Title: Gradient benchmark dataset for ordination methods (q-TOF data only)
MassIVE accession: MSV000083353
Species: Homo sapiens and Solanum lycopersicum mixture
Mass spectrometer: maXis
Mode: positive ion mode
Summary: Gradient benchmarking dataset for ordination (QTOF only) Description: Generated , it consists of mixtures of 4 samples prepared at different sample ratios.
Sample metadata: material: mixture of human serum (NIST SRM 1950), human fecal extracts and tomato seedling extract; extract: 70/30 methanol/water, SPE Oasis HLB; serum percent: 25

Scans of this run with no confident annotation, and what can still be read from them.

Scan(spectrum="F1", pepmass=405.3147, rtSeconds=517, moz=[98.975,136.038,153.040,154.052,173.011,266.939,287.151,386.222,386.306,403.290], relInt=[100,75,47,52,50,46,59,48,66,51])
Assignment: Ion formula probably C27H42NaO+. Another ion of the same compound would help confirm this.

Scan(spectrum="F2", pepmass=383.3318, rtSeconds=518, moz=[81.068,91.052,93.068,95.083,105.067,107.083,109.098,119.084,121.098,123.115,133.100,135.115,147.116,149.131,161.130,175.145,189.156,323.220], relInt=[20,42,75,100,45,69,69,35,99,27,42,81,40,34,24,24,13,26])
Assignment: Ion formula probably C27H43O+. Some main peaks are unassigned, so the spectrum may be mixed.

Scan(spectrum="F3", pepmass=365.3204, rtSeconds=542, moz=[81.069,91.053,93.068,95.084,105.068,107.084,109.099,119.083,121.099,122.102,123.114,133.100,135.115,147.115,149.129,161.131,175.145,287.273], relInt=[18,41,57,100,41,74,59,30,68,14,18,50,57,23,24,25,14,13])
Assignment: Ion formula probably C27H41+. Another ion of the same compound would help confirm this.
Peaks: 287.273 C21H35+ (C6H6 lost); 161.131 C12H17+; 147.115 C11H15+; 135.115 C10H15+; 133.100 C10H13+; 121.099 C9H13+; 109.099 C8H13+; 95.084 C7H11+; 93.068 C7H9+; 91.053 C7H7+; 81.069 C6H9+

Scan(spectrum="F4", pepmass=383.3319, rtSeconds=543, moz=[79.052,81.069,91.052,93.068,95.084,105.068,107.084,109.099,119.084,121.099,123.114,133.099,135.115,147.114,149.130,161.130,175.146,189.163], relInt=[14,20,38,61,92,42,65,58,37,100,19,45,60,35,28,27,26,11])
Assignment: Ion formula probably C27H43O+. Some main peaks are unassigned, so the spectrum may be mixed.

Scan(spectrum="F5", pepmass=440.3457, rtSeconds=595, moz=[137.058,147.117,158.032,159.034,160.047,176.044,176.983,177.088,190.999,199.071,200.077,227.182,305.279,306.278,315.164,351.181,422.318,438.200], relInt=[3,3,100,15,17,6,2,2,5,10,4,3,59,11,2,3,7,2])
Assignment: Ion formula probably C27H47NNaO2+. Another ion of the same compound would help confirm this.
Peaks: 305.279 C19H38NaO+ (C8H9NO lost); 199.071 C11H12NaO2+

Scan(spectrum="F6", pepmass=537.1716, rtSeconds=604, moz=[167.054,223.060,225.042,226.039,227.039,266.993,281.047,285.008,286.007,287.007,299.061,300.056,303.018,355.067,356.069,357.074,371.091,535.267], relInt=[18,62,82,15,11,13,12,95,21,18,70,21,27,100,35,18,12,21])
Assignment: Likely siloxane background ion.

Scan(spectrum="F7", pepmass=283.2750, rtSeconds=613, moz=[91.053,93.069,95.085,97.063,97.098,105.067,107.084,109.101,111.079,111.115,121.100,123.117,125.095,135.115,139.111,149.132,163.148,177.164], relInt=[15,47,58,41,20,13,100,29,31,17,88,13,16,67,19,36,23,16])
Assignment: Ion formula probably C17H35N2O+. The call may need more than this one scan.
Peaks: 149.132 C11H17+ (C6H18N2O lost); 139.111 C9H15O+ (C8H20N2 lost); 135.115 C10H15+ (C7H20N2O lost); 125.095 C8H13O+ (C9H22N2 lost); 123.117 C9H15+ (C8H20N2O lost); 121.100 C9H13+ (C8H22N2O lost); 111.115 C8H15+ (C9H20N2O lost); 111.079 C7H11O+ (C10H24N2 lost); 109.101 C8H13+ (C9H22N2O lost); 107.084 C8H11+ (C9H24N2O lost); 97.063 C6H9O+ (C11H26N2 lost); 95.085 C7H11+ (C10H24N2O lost); 93.069 C7H9+ (C10H26N2O lost); 91.053 C7H7+ (C10H28N2O lost)

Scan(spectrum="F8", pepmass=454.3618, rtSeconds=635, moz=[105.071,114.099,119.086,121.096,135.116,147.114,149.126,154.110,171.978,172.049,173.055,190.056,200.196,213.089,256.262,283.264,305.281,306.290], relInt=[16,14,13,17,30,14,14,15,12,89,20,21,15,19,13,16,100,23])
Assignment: Ion formula probably C28H49NNaO2+. Another ion of the same compound would help confirm this.
Peaks: 283.264 C18H35O2+ (C10H14NNa lost); 256.262 C16H34NO+ (C12H15NaO lost); 119.086 C9H11+; 105.071 C8H9+

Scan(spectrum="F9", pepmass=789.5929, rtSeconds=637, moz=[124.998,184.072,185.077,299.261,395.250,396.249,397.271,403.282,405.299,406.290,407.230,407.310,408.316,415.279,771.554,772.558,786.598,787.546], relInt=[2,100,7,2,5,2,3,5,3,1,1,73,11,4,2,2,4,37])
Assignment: A weak lead: SM 41:7;O2, C46H81N2O6P, [M+H]+.

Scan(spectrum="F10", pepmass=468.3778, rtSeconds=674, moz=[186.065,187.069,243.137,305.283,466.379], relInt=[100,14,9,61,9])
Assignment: Ion formula probably C29H51NNaO2+. Another ion of the same compound would help confirm this.

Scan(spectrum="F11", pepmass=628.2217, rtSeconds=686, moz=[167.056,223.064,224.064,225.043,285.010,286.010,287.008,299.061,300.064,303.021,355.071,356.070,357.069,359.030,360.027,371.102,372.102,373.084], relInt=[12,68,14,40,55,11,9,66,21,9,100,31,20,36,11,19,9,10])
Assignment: Likely siloxane background ion.

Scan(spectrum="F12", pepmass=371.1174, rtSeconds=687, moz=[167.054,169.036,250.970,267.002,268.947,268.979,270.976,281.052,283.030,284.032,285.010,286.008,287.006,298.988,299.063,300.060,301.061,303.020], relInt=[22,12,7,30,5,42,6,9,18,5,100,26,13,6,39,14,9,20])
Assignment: Likely siloxane background ion.

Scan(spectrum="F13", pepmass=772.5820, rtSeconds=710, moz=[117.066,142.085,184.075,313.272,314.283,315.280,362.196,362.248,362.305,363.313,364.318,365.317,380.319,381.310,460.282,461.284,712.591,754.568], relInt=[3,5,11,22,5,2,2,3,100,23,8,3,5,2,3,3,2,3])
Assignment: C43H83NO8P+; most likely C43H82NO8P as [M+H]+. No structure assigned.
Peaks: 362.305 C23H40NO2+; 314.283 C22H36N+; 313.272 C19H37O3+; 184.075 C12H10NO+; 142.085 C7H12NO2+
Structure candidates for C43H82NO8P [M+H]+, most likely first: CCCCCC=CCC=CCCCCCCCCCCCC(=O)NCCOP(=O)(O)OCC(O)COC(=O)CCCCCCCCCCCCCCC 24%; CCCCCC=CCC=CCCCCCCCCCC(=O)NCCOP(=O)(O)OCC(O)COC(=O)CCCCCCCCCCCCCCCCC 8%; CCCCCC=CCC=CCCCCCCCC(=O)NCCOP(=O)(O)OCC(O)COC(=O)CCCCCCCCCCCCCCCCCCC 6%; none of these 62%

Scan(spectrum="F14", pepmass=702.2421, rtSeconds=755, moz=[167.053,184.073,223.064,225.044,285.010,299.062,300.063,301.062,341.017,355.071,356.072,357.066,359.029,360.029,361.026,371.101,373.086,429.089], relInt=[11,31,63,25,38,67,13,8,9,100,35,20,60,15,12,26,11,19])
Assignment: Likely siloxane background ion.

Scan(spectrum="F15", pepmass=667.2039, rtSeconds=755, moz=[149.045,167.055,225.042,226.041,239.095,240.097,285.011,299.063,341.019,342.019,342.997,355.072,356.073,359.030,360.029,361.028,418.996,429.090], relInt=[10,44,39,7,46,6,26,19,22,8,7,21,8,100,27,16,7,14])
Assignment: Likely siloxane background ion.

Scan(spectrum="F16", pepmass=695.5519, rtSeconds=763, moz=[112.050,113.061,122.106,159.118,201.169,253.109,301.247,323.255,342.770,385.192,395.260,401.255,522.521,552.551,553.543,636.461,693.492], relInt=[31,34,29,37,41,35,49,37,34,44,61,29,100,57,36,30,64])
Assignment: Likely inorganic or metal-containing ion. A better scan would help confirm this.

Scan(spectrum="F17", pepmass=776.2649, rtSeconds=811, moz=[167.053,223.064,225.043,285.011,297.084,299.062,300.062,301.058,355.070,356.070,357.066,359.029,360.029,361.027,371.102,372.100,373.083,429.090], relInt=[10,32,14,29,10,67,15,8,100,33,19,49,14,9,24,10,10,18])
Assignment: Likely siloxane background ion.

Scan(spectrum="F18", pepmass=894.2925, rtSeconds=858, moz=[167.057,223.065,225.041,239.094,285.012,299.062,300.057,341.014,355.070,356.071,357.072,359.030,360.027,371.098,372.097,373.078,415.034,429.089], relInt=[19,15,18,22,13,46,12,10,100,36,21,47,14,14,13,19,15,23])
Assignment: Likely siloxane background ion.

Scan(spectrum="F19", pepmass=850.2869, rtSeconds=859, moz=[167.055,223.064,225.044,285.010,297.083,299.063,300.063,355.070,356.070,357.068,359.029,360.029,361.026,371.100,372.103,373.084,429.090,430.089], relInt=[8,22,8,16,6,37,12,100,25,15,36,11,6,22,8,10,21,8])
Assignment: Likely siloxane background ion.

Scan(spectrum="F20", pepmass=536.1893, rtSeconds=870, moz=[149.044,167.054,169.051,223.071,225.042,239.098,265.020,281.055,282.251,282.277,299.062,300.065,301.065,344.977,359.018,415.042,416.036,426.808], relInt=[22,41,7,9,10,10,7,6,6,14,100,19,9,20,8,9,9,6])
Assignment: Likely siloxane background ion.

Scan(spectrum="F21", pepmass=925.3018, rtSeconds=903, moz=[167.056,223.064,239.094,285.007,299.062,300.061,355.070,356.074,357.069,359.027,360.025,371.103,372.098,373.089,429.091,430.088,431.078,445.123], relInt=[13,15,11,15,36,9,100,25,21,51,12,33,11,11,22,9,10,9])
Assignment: Likely siloxane background ion.

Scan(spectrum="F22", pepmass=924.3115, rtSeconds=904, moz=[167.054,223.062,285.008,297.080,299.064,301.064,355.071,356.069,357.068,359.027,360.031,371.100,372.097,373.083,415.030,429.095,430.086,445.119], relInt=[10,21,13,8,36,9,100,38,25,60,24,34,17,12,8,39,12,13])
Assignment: Likely siloxane background ion.

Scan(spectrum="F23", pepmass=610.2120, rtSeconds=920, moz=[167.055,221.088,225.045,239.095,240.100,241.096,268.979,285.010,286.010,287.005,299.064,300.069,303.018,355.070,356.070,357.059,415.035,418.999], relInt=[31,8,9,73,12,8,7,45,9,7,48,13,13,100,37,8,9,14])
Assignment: Likely siloxane background ion.
